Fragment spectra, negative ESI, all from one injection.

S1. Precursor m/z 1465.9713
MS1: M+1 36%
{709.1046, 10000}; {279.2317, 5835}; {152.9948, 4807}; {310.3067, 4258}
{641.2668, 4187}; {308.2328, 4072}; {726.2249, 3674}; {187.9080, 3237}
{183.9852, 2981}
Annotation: Best ion formula, uncertain: C81H143O18P2-. Another ion of the same compound would help confirm this. Some main peaks are unassigned, so the spectrum may be mixed. RT 892 s.

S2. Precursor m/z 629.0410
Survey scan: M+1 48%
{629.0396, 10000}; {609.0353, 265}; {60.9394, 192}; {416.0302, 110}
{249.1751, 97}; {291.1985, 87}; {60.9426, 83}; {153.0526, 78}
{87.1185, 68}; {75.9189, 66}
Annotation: Losses from the precursor: HF to 609.0353. Small ions: 87.1185 C6H15-. No confident formula. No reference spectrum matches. RT 1060 s.

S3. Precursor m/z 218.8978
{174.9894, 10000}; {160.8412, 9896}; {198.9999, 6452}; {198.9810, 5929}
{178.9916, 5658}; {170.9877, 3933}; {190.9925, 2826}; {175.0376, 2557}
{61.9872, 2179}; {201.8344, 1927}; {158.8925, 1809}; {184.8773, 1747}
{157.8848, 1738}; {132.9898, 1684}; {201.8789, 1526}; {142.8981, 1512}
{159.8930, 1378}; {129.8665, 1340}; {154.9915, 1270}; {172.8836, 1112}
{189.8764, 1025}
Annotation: Likely inorganic or metal-containing ion. The spectrum may be mixed. RT 956 s.

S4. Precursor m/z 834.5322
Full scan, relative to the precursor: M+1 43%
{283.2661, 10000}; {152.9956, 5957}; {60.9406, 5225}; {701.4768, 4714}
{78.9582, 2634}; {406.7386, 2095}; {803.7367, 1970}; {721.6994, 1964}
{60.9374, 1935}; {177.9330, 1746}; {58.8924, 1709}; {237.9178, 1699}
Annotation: Best ion formula, uncertain: C46H77NO10P-. This scan alone may not settle the call. RT 886 s.

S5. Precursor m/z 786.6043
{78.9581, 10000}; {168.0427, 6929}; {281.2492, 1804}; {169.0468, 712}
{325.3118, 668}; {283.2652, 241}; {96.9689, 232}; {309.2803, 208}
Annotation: Best ion formula, uncertain: C44H85NO8P-. The spectrum may be mixed. RT 749 s.

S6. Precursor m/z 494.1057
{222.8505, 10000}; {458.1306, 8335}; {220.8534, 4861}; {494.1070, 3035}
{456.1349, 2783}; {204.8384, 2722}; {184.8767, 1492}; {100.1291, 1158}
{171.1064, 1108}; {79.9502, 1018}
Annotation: Likely inorganic or metal-containing ion. RT 1020 s.

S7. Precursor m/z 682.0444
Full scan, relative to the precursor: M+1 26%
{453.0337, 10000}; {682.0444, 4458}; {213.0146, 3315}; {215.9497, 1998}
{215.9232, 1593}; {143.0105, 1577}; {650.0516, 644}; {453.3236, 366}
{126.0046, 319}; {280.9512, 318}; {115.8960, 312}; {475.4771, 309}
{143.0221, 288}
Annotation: No confident formula. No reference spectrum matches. RT 1146 s.

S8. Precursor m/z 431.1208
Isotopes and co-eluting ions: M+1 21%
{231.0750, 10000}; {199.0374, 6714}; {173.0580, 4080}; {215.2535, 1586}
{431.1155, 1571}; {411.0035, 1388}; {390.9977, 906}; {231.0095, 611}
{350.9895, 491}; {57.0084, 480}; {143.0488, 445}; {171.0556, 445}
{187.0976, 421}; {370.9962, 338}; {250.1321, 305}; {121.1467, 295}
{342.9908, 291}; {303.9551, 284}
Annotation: Small ions: 173.0580 C6H9N2O4-. Tentative formulas, best first: C19H19N4O8- (score 0.16, explains 51%). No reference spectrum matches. RT 1031 s.

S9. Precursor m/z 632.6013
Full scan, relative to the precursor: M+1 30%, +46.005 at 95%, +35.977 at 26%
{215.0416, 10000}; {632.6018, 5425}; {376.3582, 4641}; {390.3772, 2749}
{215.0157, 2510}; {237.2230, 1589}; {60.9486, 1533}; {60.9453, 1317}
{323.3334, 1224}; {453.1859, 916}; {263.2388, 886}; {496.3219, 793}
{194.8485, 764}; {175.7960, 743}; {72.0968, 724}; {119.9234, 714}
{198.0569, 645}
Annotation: Ion formula C41H78NO3-; adduct and structure open. This scan alone may not settle the call. RT 745 s.

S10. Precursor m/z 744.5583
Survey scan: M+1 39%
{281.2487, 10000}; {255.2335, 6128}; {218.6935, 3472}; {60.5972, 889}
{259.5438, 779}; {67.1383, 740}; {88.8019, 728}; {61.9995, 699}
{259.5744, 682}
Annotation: Best ion formula, uncertain: C41H79NO8P-. Another ion of the same compound would help confirm this. RT 1090 s.

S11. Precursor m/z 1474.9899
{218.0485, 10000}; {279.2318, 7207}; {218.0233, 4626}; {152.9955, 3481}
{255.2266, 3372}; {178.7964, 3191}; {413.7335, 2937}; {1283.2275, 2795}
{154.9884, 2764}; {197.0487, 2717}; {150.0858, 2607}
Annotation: Best ion formula, uncertain: C83H143O17P2-. What was isolated is the M+1 isotope of that ion. RT 912 s.

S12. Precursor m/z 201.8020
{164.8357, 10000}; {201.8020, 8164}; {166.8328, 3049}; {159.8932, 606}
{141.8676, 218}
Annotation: Likely inorganic or metal-containing ion. RT 881 s.

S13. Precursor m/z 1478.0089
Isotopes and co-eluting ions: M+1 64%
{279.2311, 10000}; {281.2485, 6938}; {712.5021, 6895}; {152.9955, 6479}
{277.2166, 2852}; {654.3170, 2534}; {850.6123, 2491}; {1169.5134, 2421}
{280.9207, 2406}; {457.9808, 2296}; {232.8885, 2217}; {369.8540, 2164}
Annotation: Best ion formula, uncertain: C83H145O17P2-. What was isolated is the M+2 isotope of that ion. RT 917 s.

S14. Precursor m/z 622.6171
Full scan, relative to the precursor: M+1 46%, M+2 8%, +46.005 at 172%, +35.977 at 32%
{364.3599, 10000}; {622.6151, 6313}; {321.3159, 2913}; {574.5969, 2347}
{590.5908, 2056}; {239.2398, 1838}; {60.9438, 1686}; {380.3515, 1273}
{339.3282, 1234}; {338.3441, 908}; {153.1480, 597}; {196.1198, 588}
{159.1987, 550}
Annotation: A weak lead: Cer 40:0;O2, C40H81NO3, [M-H]-. RT 778 s.
Fragment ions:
  239.2398 = C16H31O-
  338.3441 = C22H44NO-
  339.3282 = C22H43O2-
  364.3599 = C24H46NO-
  574.5969 = C39H76NO-
  590.5908 = C39H76NO2-
  622.6151 = C40H80NO3- (precursor)

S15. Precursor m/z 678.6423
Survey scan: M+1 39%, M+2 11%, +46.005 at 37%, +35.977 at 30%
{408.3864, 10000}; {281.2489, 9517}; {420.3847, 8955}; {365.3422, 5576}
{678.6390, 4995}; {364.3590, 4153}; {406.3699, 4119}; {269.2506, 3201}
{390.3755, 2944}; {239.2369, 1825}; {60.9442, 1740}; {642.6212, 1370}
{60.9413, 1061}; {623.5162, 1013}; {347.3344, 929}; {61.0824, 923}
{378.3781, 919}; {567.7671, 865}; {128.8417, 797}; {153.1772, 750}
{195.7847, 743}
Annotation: Best ion formula, uncertain: C43H84NO4-. Another ion of the same compound would help confirm this. RT 749 s.
Fragment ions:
  269.2506 = C17H33O2-
  281.2489 = C18H33O2-
  347.3344 = C24H43O-
  364.3590 = C24H46NO-
  390.3755 = C26H48NO-
  406.3699 = C26H48NO2-
  408.3864 = C26H50NO2-
  642.6212 = C43H80NO2-
  678.6390 = C43H84NO4- (precursor)

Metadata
Organism: Danio rerio
Mass spectrometer: Thermo Q Exactive HF-X Orbitrap
Method: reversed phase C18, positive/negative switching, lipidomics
Material: muscle
Time: 4 weeks
Genotype: tango2 mutant
Run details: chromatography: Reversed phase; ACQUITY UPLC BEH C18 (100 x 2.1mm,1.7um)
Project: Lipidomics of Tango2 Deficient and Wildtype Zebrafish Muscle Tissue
